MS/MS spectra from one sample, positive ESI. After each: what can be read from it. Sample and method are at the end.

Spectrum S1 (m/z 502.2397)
95.0604 / 15 C5H7N2+; 112.0869 / 30 C5H10N3+; 127.0399 / 2; 218.1655 / 9 C13H20N3+; 219.1705 / 2; 236.1758 / 76 C13H22N3O+; 237.1789 / 10; 254.1869 / 100 C13H24N3O2+; 255.1892 / 16; 256.1907 / 2; 502.2369 / 4 C22H36N3O10+ precursor
Result: Tentative composition C22H36N3O10+. RT 3.2 min.

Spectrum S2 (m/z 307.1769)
74.0585 / 3; 110.0731 / 2; 114.1037 / 3; 117.0324 / 3; 129.1040 / 3; 145.0289 / 41 C9H5O2+ (C6H18N4O lost); 146.0318 / 4; 149.0655 / 3; 150.0530 / 2; 177.0555 / 100 C10H9O3+ feruloyl acylium; 178.0595 / 12; 248.1258 / 3; 307.1760 / 5 C15H23N4O3+ precursor
Result: Likely Feruloyl agmatine, COc1cc(C=CC(=O)NCCCCNC(=N)N)ccc1O (C15H22N4O3, [M+H]+). Class: Cinnamic acids and derivatives. RT 3.3 min.
Structure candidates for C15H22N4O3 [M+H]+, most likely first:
- Feruloyl agmatine, COc1cc(C=CC(=O)NCCCCNC(=N)N)ccc1O (86%)
- something else (14%)

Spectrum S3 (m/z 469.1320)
70.0654 / 2; 86.0971 / 2; 130.0527 / 2; 147.0458 / 4; 147.0771 / 2; 175.0374 / 4 C8H8NaO3+; 183.1507 / 2; 185.0439 / 2 C8H9O5+; 211.1446 / 4; 227.1028 / 2; 260.1629 / 2; 317.0868 / 28 C13H17O9+ (C6H9NaO3 lost); 318.0896 / 6; 337.0906 / 6 C14H18NaO8+ (C5H8O4 lost); 338.0929 / 2; 357.2125 / 2; 437.1022 / 2; 469.1323 / 100 C19H26NaO12+ precursor
Result: [M+Na]+ of C19H26O12; probably Gaultherin, COC(=O)c1ccccc1OC1OC(COC2OCC(O)C(O)C2O)C(O)C(O)C1O or a near isomer. RT 3.4 min.

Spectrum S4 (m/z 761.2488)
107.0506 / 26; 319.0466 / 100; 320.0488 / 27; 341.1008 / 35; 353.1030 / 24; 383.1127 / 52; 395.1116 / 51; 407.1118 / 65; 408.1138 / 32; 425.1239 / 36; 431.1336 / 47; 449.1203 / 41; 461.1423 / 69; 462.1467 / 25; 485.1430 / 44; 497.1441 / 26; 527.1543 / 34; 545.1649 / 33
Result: Ion C33H45O20+, likely [M+H]+ of C33H44O20; structure open. RT 3.5 min.

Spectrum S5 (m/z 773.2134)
85.0289 / 2; 207.1375 / 3; 227.1288 / 5 C12H19O4+; 303.0506 / 100 C15H11O7+; 304.0535 / 17; 305.0556 / 2; 411.1644 / 2; 465.1027 / 34 C21H21O12+; 466.1054 / 7; 467.1055 / 2
Result: [M+H]+ of C33H40O21; a weak lead is CC1OC(OCC2OC(Oc3cc(O)c4c(=O)c(OC5OC(CO)C(O)C(O)C5O)c(-c5ccc(O)c(O)c5)oc4c3)C(O)C(O)C2O)C(O)C(O)C1O or something close to it. Class: Flavonoids. RT 3.2 min.

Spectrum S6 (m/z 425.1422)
85.0280 / 1 C4H5O2+; 91.0550 / 1 C7H7+; 110.0705 / 2; 110.9757 / 1; 149.0141 / 1; 179.1004 / 1; 213.0869 / 1; 243.1170 / 1; 247.0609 / 1; 249.0293 / 1; 263.0895 / 10 C12H16NaO5+ (C6H10O5 lost); 264.0923 / 1; 265.0743 / 2; 283.0861 / 1; 293.1011 / 6; 294.1080 / 1; 327.0840 / 1; 425.1422 / 100 C18H26NaO10+ precursor
Result: Tentative composition C18H26NaO10+. RT 3.0 min.

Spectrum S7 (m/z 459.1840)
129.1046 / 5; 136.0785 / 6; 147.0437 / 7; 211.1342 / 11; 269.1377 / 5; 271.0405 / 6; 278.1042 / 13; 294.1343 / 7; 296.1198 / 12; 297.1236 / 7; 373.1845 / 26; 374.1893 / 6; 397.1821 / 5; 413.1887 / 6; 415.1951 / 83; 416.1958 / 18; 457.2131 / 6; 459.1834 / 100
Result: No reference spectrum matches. No formula scored well. Precursor loses CO2 to 415.1951, C3H2O3 to 373.1845. RT 3.5 min.

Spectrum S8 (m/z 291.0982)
130.0652 / 64 C9H8N+ (C5H7NO5 lost); 132.0809 / 31 C9H10N+ (C5H5NO5 lost); 142.0654 / 17 C10H8N+ (C4H7NO5 lost); 144.0812 / 8 C10H10N+ (C4H5NO5 lost); 146.0598 / 22 C9H8NO+ (C5H7NO4 lost); 157.0771 / 7 C10H9N2+ (C4H6O5 lost); 158.0843 / 8; 159.0917 / 100 C10H11N2+ (C4H4O5 lost); 160.0942 / 9; 167.0614 / 9 C11H7N2+ (C3H8O5 lost); 170.0600 / 37 C11H8NO+ (C3H7NO4 lost); 184.0763 / 12 C12H10NO+ (C2H5NO4 lost); 185.0716 / 49 C11H9N2O+ (C3H6O4 lost); 186.0749 / 9; 188.0713 / 27 C11H10NO2+ (C3H5NO3 lost); 200.0729 / 8; 227.0819 / 23 C13H11N2O2+ (CH2O2 + H2O lost); 245.0946 / 8
Result: [M+H]+ of C14H14N2O5; best candidate, uncertain: Malonyltryptophan, O=C(O)CC(=O)NC(Cc1c[nH]c2ccccc12)C(=O)O. Class: Carboxylic acids and derivatives. RT 3.6 min.
Structure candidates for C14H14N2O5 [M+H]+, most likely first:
- Malonyltryptophan, O=C(O)CC(=O)NC(Cc1c[nH]c2ccccc12)C(=O)O (66%)
- something else (34%)

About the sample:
Study organism: Homo sapiens
Instrument: maXis
Extract: ethanol
Material: tomatoes.A
Method: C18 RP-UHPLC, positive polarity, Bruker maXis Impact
Study: CIAO C18-LC-MS/MS Positive Polarity
MassIVE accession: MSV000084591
